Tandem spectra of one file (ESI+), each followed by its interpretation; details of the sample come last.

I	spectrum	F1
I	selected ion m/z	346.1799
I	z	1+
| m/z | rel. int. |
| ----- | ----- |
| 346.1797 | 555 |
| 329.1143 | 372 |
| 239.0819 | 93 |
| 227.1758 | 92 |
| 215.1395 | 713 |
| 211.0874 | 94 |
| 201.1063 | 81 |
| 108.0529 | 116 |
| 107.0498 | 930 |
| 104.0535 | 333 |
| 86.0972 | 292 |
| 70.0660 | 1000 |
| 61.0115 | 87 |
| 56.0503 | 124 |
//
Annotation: Best ion formula, uncertain: C15H28N3O4S+. tR 5.7 min.
Peak assignments: 56.0503 C3H6N+; 61.0115 C2H5S+; 70.0660 C4H8N+; 86.0972 C5H12N+; 104.0535 C4H10NS+; 107.0498 C7H7O+; 201.1063 C9H17N2OS+; 215.1395 C10H19N2O3+; 227.1758 C12H23N2O2+; 346.1797 C15H28N3O4S+ precursor
Possible structures for C15H27N3O4S [M+H]+ (probability): Met-Pro-Val, CSCCC(N)C(=O)N1CCCC1C(=O)NC(C(=O)O)C(C)C (18%); Pro-Met-Val, CSCCC(NC(=O)C1CCCN1)C(=O)NC(C(=O)O)C(C)C (10%); CCCC(NC(=O)C1CCCN1C(=O)C(N)CCSC)C(=O)O (in silico) (5%); none of these (67%)

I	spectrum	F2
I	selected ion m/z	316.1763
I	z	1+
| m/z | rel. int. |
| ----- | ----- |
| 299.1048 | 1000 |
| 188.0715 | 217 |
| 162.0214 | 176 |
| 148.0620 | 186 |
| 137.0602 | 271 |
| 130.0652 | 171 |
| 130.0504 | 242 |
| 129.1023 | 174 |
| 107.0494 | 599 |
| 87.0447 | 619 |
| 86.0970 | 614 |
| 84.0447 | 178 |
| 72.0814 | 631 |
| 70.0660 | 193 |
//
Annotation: Small ions: 130.0504 C5H8NO3+, 107.0494 C7H7O+, 87.0447 C4H7O2+, 86.0970 C5H12N+, 84.0447 C4H6NO+, 72.0814 C4H10N+. Commonly read as 86.0970 (leucine or isoleucine immonium), 84.0447 (glutamate or glutamine fragment), though other structures fit. tR 5.7 min.

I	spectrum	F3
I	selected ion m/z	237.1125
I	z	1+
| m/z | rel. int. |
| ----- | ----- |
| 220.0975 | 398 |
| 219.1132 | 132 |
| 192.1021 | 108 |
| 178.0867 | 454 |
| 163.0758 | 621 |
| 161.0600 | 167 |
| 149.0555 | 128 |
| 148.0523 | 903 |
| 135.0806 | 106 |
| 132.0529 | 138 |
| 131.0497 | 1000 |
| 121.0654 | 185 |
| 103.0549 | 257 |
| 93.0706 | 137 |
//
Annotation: Likely formula C13H16O4 ([M+H]+, ion C13H17O4+). A better scan would help confirm this. tR 5.8 min.
Peak assignments: 93.0706 C7H9+; 103.0549 C8H7+; 121.0654 C8H9O+; 131.0497 C9H7O+; 135.0806 C9H11O+; 148.0523 C9H8O2+•; 161.0600 C10H9O2+ loss of C3H8O2; 163.0758 C10H11O2+ loss of C3H6O2

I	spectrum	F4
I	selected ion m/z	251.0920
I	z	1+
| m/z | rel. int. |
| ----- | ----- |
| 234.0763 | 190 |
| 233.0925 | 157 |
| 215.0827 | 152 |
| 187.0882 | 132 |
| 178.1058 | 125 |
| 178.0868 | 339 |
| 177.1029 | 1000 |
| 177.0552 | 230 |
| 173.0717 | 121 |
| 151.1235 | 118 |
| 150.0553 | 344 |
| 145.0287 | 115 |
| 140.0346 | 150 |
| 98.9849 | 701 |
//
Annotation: Best ion formula, uncertain: C13H15O5+. Another ion of the same compound would help confirm this. Some main peaks are unassigned, so the spectrum may be mixed. tR 5.8 min.

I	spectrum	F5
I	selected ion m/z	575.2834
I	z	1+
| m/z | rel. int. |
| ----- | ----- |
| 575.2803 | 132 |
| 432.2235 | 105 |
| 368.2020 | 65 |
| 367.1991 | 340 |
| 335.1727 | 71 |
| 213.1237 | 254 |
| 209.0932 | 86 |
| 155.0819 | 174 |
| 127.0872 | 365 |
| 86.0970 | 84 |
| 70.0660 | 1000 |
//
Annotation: Best ion formula, uncertain: C27H39N6O8+. tR 5.8 min.
Peak assignments: 70.0660 C4H8N+; 86.0970 C5H12N+; 127.0872 C6H11N2O+; 155.0819 C7H11N2O2+; 209.0932 C10H13N2O3+; 213.1237 C10H17N2O3+; 367.1991 C17H27N4O5+; 432.2235 C18H32N4O8+•; 575.2803 C27H39N6O8+ precursor

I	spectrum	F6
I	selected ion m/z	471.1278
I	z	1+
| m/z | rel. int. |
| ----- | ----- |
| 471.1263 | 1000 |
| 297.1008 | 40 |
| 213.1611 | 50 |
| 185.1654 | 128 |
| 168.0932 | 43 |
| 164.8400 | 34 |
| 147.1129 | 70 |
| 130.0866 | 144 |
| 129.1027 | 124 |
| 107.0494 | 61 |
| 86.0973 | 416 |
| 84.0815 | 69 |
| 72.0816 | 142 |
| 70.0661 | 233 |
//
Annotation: Small ions: 130.0866 C6H12NO2+, 129.1027 C6H13N2O+, 107.0494 C7H7O+, 86.0973 C5H12N+, 84.0815 C5H10N+, 72.0816 C4H10N+. Commonly read as 86.0973 (leucine or isoleucine immonium), 84.0815 (lysine or pipecolate immonium), though other structures fit. tR 5.8 min.

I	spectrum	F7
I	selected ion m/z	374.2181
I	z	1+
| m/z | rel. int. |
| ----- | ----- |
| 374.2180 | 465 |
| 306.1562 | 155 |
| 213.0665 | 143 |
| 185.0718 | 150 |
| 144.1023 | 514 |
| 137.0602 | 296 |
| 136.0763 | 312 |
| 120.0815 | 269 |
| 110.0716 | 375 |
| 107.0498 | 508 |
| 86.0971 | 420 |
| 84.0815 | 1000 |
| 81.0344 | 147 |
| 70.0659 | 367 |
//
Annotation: Neutral losses: C5H8 to 306.1562. Tentative formulas, best first: C18H32NO7+ (score 0.74, explains 79%). Assuming C18H32NO7+: assigned ions: 306.1562 C13H24NO7+, 137.0602 C8H9O2+, 107.0498 C7H7O+, 81.0344 C5H5O+. tR 5.9 min.

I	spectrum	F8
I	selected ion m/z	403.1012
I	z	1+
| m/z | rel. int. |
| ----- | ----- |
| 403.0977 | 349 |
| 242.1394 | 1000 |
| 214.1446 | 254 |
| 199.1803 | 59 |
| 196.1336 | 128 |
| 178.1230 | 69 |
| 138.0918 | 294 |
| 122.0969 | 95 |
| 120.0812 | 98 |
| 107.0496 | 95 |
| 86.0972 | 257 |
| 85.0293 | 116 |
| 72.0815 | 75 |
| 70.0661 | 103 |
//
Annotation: Small ions: 138.0918 C8H12NO+, 122.0969 C8H12N+, 120.0812 C8H10N+, 107.0496 C7H7O+, 86.0972 C5H12N+, 85.0293 C4H5O2+, 72.0815 C4H10N+. Commonly read as 86.0972 (leucine or isoleucine immonium), though other structures fit. tR 5.9 min.

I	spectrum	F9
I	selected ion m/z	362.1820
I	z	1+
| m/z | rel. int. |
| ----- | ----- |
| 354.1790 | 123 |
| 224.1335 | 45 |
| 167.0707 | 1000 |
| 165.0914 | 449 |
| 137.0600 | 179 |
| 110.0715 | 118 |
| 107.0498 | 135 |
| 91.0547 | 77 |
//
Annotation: Likely formula C16H24O8 ([M+NH4]+, ion C16H28NO8+). tR 5.9 min.
Peak assignments: 91.0547 C7H7+; 107.0498 C7H7O+; 137.0600 C8H9O2+; 165.0914 C10H13O2+; 167.0707 C9H11O3+

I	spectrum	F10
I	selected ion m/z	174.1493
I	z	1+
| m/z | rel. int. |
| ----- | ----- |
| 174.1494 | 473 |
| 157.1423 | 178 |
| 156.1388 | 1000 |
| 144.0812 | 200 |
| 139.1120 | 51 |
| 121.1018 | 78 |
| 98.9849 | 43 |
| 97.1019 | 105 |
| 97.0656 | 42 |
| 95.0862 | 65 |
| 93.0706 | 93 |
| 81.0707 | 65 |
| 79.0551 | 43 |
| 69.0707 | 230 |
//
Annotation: Tentatively 9-aminononanoic acid, NCCCCCCCCC(=O)O (C9H19NO2, [M+H]+). tR 5.9 min.
Peak assignments: 69.0707 C5H9+; 79.0551 C6H7+ loss of C3H13NO2; 81.0707 C6H9+ loss of C3H11NO2; 93.0706 C7H9+ loss of C2H11NO2; 95.0862 C7H11+ loss of C2H9NO2; 97.0656 C6H9O+ loss of C3H11NO; 97.1019 C7H13+ loss of C2H7NO2; 121.1018 C9H13+ loss of 2 H2O + NH3; 139.1120 C9H15O+ loss of H2O + NH3; 156.1388 C9H18NO+ loss of H2O; 174.1494 C9H20NO2+ precursor
Possible structures for C9H19NO2 [M+H]+ (probability): 9-aminononanoic acid, NCCCCCCCCC(=O)O (65%); none of these (35%)

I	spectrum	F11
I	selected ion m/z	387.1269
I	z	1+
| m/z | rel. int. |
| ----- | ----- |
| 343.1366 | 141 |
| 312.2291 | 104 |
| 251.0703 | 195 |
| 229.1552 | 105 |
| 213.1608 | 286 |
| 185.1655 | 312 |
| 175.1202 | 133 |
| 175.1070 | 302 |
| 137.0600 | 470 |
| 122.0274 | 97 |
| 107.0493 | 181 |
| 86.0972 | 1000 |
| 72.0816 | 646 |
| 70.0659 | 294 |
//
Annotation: Small ions: 107.0493 C7H7O+, 86.0972 C5H12N+, 72.0816 C4H10N+, 70.0659 C4H8N+. Commonly read as 86.0972 (leucine or isoleucine immonium), 70.0659 (proline immonium), though other structures fit. tR 5.9 min.

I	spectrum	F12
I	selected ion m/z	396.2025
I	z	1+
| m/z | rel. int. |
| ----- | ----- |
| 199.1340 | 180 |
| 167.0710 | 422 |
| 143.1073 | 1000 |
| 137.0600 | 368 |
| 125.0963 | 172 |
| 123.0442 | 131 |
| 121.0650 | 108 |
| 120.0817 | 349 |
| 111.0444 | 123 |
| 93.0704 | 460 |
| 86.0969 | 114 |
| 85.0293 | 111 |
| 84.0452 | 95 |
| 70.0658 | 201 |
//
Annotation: Best ion formula, uncertain: C20H30NO7+. tR 5.9 min.
Peak assignments: 70.0658 C4H8N+; 84.0452 C4H6NO+; 85.0293 C4H5O2+; 86.0969 C5H12N+; 93.0704 C7H9+; 111.0444 C6H7O2+; 120.0817 C8H10N+; 121.0650 C8H9O+; 123.0442 C7H7O2+; 125.0963 C8H13O+; 137.0600 C8H9O2+; 143.1073 C8H15O2+; 167.0710 C9H11O3+; 199.1340 C11H19O3+
Possible structures (probability): Isoline, CCC1(O)CC(C)C(C)(OC(C)=O)C(=O)OCC2=CCN3CCC(OC1=O)C23 as [M+H]+ (12%); Carinol, COc1cc(CC(CO)C(O)(CO)Cc2ccc(O)c(OC)c2)ccc1O as [M+NH4]+ (4%); none of these (84%)

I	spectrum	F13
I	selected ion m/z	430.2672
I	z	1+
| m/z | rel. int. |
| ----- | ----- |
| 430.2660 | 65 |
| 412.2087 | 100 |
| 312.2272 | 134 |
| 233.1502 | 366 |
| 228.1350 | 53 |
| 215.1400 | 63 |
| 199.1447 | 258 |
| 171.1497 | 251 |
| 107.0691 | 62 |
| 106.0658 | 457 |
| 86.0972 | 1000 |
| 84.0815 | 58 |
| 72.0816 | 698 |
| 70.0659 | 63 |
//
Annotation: Best ion formula, uncertain: C19H36N5O6+. tR 5.9 min.
Peak assignments: 70.0659 C4H8N+; 72.0816 C4H10N+; 84.0815 C5H10N+; 86.0972 C5H12N+; 106.0658 C7H8N+; 171.1497 C9H19N2O+; 199.1447 C10H19N2O2+; 215.1400 C10H19N2O3+; 228.1350 C10H18N3O3+; 233.1502 C10H21N2O4+; 430.2660 C19H36N5O6+ precursor

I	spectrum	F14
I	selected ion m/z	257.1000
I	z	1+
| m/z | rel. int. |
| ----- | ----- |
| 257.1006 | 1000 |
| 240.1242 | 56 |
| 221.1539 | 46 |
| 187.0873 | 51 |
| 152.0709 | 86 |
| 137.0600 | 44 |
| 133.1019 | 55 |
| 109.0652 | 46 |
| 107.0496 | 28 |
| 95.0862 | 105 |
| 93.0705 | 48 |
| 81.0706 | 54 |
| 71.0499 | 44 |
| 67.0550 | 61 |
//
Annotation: Small ions: 133.1019 C10H13+, 107.0496 C7H7O+, 95.0862 C7H11+, 93.0705 C7H9+, 81.0706 C6H9+, 71.0499 C4H7O+, 67.0550 C5H7+. tR 5.9 min.

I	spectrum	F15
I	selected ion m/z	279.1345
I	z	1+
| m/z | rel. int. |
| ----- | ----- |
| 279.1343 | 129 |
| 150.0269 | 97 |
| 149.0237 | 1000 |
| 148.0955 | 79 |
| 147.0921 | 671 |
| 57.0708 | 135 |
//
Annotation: Tentatively alpha-ribazole, Cc1cc2ncn(C3OC(CO)C(O)C3O)c2cc1C or a related isomer (C14H18N2O4, [M+H]+). Likely class: Nucleoside and nucleotide analogues. tR 6.0 min.
Peak assignments: 57.0708 C4H9+; 147.0921 C9H11N2+; 149.0237 C8H5O3+; 279.1343 C14H19N2O4+ precursor
Possible structures for C14H18N2O4 [M+H]+ (probability): alpha-ribazole, Cc1cc2ncn(C3OC(CO)C(O)C3O)c2cc1C (45%); none of these (55%)

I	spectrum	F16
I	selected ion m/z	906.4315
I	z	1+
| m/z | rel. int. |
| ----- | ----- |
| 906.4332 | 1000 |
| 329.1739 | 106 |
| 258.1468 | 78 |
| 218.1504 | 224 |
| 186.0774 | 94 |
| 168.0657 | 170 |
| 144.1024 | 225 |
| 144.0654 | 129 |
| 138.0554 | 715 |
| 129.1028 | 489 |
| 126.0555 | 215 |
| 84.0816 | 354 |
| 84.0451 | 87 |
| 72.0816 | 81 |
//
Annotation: Small ions: 144.1024 C7H14NO2+, 138.0554 C7H8NO2+, 129.1028 C6H13N2O+, 126.0555 C6H8NO2+, 84.0816 C5H10N+, 84.0451 C4H6NO+, 72.0816 C4H10N+. Commonly read as 84.0816 (lysine or pipecolate immonium), though other structures fit. tR 6.0 min.

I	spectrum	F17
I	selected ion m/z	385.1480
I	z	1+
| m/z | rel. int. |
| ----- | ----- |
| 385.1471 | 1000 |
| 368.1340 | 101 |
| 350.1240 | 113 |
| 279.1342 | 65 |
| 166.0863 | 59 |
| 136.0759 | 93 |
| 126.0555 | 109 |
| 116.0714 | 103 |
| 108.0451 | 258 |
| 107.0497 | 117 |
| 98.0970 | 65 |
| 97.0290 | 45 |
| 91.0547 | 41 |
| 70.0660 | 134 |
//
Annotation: Small ions: 136.0759 C8H10NO+, 126.0555 C6H8NO2+, 116.0714 C5H10NO2+, 108.0451 C6H6NO+, 107.0497 C7H7O+, 98.0970 C6H12N+, 97.0290 C5H5O2+, 91.0547 C7H7+. Commonly read as 136.0759 (tyrosine immonium), 91.0547 (benzyl or tropylium), though other structures fit. tR 6.0 min.

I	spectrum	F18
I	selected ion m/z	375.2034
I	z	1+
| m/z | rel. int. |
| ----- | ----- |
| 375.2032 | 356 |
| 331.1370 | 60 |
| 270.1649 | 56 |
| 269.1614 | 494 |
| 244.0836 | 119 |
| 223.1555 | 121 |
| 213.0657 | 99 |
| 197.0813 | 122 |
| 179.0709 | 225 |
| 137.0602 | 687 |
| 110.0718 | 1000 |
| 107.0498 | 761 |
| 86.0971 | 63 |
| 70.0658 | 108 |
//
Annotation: Best ion formula, uncertain: C19H27N4O4+. tR 6.0 min.
Peak assignments: 70.0658 C4H8N+; 86.0971 C5H12N+; 107.0498 C7H7O+; 110.0718 C5H8N3+; 137.0602 C8H9O2+; 179.0709 C10H11O3+; 197.0813 C10H13O4+; 269.1614 C12H21N4O3+; 375.2032 C19H27N4O4+ precursor

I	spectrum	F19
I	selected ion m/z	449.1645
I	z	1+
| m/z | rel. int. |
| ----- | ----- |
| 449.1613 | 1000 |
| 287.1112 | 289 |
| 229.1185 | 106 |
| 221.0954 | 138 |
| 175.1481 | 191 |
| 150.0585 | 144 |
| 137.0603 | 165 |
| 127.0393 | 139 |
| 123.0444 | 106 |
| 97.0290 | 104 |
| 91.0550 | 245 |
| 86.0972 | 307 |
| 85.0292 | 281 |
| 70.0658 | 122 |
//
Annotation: Neutral losses: C6H10O5 to 287.1112. Small ions: 137.0603 C8H9O2+, 127.0393 C6H7O3+, 123.0444 C7H7O2+, 97.0290 C5H5O2+, 91.0550 C7H7+, 86.0972 C5H12N+, 85.0292 C4H5O2+, 70.0658 C4H8N+. Commonly read as 91.0550 (benzyl or tropylium), 86.0972 (leucine or isoleucine immonium), 70.0658 (proline immonium), though other structures fit. tR 6.0 min.

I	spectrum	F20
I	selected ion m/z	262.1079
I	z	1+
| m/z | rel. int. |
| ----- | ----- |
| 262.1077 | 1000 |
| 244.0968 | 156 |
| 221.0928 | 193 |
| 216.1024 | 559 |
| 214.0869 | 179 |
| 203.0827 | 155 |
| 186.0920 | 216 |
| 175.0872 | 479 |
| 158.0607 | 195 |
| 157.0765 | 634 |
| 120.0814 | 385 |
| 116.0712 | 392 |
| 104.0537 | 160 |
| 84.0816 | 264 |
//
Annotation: Best ion formula, uncertain: C14H16NO4+. tR 6.0 min.
Peak assignments: 84.0816 C5H10N+; 116.0712 C5H10NO2+; 120.0814 C8H10N+; 158.0607 C10H8NO+; 186.0920 C12H12NO+ loss of C2H4O3; 214.0869 C13H12NO2+ loss of CH4O2; 216.1024 C13H14NO2+ loss of CH2O2; 262.1077 C14H16NO4+ precursor

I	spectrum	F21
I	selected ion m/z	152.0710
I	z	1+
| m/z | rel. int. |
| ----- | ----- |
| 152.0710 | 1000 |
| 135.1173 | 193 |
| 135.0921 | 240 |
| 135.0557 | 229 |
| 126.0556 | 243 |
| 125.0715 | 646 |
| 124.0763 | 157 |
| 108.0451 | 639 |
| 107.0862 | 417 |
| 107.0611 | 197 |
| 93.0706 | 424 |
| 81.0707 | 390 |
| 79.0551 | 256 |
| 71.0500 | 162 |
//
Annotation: Composition C8H10NO2+; not identified further. tR 6.0 min.
Peak assignments: 71.0500 C4H7O+ loss of C4H3NO; 79.0551 C6H7+ loss of C2H3NO2; 81.0707 C6H9+ loss of C2HNO2; 93.0706 C7H9+ loss of CHNO2; 108.0451 C6H6NO+ loss of C2H4O; 124.0763 C7H10NO+ loss of CO; 126.0556 C6H8NO2+ loss of C2H2; 152.0710 C8H10NO2+ precursor

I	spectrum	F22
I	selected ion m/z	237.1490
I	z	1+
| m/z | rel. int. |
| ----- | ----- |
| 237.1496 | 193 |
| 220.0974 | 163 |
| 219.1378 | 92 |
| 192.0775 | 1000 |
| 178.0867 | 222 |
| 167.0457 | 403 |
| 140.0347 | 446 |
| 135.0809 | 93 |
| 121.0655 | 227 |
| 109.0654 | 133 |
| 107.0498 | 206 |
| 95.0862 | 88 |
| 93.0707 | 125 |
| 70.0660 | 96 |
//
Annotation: Best ion formula, uncertain: C14H21O3+. tR 6.0 min.

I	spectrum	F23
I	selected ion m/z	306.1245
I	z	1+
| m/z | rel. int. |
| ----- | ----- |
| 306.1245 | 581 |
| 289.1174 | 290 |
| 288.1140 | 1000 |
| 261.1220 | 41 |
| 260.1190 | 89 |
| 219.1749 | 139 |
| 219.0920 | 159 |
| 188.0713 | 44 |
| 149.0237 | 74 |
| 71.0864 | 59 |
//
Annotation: Likely formula C18H15N3O2 ([M+H]+, ion C18H16N3O2+). tR 6.1 min.
Peak assignments: 188.0713 C11H10NO2+; 219.0920 C15H11N2+ loss of C3H5NO2; 260.1190 C17H14N3+ loss of CH2O2; 288.1140 C18H14N3O+ loss of H2O; 306.1245 C18H16N3O2+ precursor

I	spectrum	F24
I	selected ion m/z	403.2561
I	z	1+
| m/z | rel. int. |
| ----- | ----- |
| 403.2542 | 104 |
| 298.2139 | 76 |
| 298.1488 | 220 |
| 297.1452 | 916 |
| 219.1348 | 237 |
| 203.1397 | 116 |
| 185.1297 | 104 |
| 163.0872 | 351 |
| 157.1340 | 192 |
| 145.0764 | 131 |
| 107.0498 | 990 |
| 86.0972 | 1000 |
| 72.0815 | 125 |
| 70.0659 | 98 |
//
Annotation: Best ion formula, uncertain: C18H35N4O6+. The call may need more than this one scan. tR 6.1 min.
Peak assignments: 70.0659 C4H8N+; 72.0815 C4H10N+; 86.0972 C5H12N+; 107.0498 C7H7O+; 145.0764 C9H9N2+; 157.1340 C8H17N2O+; 163.0872 C9H11N2O+; 185.1297 C9H17N2O2+; 203.1397 C9H19N2O3+; 219.1348 C9H19N2O4+; 298.2139 C15H28N3O3+; 403.2542 C18H35N4O6+ precursor

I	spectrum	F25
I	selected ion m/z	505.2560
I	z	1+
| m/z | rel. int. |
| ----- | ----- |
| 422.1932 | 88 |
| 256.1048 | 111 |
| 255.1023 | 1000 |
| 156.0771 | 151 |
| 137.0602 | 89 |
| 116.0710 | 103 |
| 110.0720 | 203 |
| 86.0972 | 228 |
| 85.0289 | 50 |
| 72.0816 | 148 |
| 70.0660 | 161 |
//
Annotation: Small ions: 156.0771 C6H10N3O2+, 116.0710 C5H10NO2+, 110.0720 C5H8N3+, 86.0972 C5H12N+, 85.0289 C4H5O2+, 72.0816 C4H10N+. Commonly read as 110.0720 (histidine immonium), 86.0972 (leucine or isoleucine immonium), though other structures fit. tR 6.1 min.

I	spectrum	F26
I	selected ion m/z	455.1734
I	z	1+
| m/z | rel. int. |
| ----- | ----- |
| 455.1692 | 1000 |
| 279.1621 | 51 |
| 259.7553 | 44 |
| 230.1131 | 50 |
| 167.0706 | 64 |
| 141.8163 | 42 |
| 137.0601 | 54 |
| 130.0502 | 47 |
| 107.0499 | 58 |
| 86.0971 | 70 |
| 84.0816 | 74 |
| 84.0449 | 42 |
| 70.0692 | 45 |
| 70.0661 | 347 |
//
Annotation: Small ions: 130.0502 C5H8NO3+, 107.0499 C7H7O+, 86.0971 C5H12N+, 84.0816 C5H10N+, 84.0449 C4H6NO+. Commonly read as 86.0971 (leucine or isoleucine immonium), 84.0816 (lysine or pipecolate immonium), though other structures fit. tR 6.1 min.

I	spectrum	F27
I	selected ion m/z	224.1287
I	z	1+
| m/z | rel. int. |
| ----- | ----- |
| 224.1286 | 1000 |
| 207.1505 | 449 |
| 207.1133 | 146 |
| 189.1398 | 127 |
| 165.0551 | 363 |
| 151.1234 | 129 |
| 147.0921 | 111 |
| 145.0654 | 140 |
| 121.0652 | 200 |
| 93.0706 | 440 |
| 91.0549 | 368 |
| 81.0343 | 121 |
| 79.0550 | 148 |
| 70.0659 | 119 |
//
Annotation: Best ion formula, uncertain: C12H18NO3+. tR 6.1 min.
Peak assignments: 70.0659 C4H8N+; 79.0550 C6H7+; 81.0343 C5H5O+; 91.0549 C7H7+; 93.0706 C7H9+; 121.0652 C8H9O+; 145.0654 C10H9O+ loss of C2H9NO2; 165.0551 C9H9O3+ loss of C3H9N; 224.1286 C12H18NO3+ precursor

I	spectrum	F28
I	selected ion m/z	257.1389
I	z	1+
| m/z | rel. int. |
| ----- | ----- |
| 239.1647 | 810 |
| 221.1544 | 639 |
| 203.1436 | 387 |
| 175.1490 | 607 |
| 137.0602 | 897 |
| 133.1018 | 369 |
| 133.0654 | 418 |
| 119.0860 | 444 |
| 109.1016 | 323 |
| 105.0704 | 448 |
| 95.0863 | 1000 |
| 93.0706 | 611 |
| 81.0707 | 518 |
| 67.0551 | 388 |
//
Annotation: Neutral losses: C6H10O5 to 95.0863. Small ions: 133.1018 C10H13+, 119.0860 C9H11+, 109.1016 C8H13+, 105.0704 C8H9+, 95.0863 C7H11+, 93.0706 C7H9+, 81.0707 C6H9+, 67.0551 C5H7+. tR 6.1 min.

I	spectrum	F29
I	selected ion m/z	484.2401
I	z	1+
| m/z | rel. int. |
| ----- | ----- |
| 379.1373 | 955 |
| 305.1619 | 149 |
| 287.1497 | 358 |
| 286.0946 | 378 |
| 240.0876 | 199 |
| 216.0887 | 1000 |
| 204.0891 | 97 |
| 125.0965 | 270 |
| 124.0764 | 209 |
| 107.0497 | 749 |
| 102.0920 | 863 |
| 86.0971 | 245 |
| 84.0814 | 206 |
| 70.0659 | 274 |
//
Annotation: Best ion formula, uncertain: C20H38NO12+. Another ion of the same compound would help confirm this. tR 6.2 min.
Peak assignments: 107.0497 C7H7O+; 125.0965 C8H13O+; 216.0887 C9H14NO5+; 240.0876 C11H14NO5+; 287.1497 C14H23O6+; 305.1619 C14H25O7+

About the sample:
Organism or sample type: Cyrtopodium glutiniferum
Mass spectrometer: Q Exactive Plus
Preparation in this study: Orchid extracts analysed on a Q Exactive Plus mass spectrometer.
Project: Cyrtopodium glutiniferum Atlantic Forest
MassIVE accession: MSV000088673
